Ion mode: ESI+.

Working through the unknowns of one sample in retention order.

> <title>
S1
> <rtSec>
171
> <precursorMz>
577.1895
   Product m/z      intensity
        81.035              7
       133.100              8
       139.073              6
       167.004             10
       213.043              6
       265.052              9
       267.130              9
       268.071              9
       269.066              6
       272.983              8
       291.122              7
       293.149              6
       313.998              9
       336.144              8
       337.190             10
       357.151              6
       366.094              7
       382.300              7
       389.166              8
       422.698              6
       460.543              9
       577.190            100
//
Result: Ion formula C26H34NaO13+; adduct and structure open. Another ion of the same compound would help confirm this.

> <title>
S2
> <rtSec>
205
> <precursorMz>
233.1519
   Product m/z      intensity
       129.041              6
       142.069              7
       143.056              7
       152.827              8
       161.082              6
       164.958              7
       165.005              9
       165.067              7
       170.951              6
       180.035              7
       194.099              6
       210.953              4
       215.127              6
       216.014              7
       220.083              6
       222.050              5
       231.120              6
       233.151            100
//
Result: Best ion formula, uncertain: C13H22NaO2+. Another ion of the same compound would help confirm this.

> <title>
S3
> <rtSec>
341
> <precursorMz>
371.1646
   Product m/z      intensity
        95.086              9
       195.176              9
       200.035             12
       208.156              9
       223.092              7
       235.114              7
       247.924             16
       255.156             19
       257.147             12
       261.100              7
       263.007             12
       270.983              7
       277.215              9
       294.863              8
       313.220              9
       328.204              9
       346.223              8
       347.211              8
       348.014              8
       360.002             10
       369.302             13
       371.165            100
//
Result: Best ion formula, uncertain: C25H23O3+. Possibly formed in the source.

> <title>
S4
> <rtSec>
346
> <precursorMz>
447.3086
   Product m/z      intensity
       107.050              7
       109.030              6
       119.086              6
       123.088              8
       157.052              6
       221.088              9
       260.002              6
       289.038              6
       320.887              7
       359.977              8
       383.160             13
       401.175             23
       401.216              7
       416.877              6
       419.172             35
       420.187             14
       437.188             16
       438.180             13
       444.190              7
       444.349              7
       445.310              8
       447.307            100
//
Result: Low-mass fragments fit 119.086 C9H11+, 107.050 C7H7O+. No formula scored well. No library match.

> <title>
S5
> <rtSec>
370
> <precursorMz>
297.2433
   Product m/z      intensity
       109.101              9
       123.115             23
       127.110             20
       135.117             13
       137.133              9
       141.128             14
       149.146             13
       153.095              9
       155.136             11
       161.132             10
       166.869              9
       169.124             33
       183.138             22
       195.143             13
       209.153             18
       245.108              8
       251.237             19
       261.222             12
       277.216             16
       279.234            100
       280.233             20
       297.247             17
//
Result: Best ion formula, uncertain: C18H33O3+.

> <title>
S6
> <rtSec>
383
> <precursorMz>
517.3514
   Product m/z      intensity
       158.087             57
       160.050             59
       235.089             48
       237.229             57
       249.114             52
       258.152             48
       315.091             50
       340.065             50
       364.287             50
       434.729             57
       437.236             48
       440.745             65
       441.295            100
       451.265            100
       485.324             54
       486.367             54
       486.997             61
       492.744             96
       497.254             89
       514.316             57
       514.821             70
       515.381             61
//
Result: Best ion formula, uncertain: C31H49O6+.

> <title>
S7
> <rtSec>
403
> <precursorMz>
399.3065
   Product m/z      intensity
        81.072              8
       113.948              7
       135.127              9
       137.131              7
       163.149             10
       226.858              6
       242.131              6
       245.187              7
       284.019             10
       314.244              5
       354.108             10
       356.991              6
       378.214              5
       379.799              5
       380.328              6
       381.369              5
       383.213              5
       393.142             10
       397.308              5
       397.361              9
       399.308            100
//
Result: Best ion formula, uncertain: C21H44NaO5+. Another ion of the same compound would help confirm this.

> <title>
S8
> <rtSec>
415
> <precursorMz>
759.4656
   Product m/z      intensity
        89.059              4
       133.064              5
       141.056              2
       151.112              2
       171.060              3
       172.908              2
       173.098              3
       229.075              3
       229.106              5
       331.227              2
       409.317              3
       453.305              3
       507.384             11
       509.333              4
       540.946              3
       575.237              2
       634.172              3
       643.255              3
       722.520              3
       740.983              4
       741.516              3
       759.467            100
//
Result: Low-mass fragments fit 151.112 C10H15O+, 89.059 C4H9O2+. Often a marker: 89.059 (polyethylene glycol unit); isomers are possible. No formula scored well. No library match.

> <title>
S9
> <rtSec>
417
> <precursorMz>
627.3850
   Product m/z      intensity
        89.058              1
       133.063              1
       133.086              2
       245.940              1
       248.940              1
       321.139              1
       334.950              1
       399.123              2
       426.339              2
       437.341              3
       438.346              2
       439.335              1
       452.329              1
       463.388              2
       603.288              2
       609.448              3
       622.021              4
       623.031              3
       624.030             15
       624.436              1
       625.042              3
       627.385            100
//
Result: Low-mass fragments fit 133.086 C6H13O3+. Often a marker: 133.086 (polyethylene glycol unit); isomers are possible. No formula scored well. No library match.

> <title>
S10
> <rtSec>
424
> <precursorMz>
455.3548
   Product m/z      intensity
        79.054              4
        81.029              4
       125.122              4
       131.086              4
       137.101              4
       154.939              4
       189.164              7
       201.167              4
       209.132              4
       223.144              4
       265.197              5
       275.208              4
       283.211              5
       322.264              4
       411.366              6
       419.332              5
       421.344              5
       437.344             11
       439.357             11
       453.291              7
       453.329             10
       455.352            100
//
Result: Neutral losses: H2O to 437.344, 2 H2O to 419.332. Low-mass fragments fit 79.054 C6H7+. No formula scored well. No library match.
